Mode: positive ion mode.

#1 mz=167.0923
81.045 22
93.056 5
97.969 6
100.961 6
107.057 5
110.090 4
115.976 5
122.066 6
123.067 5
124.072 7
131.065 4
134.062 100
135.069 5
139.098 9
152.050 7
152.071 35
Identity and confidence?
Tentative composition C7H11N4O+. A better scan would help confirm this. Some main peaks are unassigned, so the spectrum may be mixed. tR 19 s.

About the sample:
Source: Staphylococcus aureus
Instrument: impact
Study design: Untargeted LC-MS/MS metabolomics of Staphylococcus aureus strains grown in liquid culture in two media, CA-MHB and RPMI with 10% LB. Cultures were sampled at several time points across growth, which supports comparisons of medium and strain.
Time: 2.5 h
Method: positive polarity, MS2
Medium: RPMI + 10% LB
Strain: TCH1516
Title: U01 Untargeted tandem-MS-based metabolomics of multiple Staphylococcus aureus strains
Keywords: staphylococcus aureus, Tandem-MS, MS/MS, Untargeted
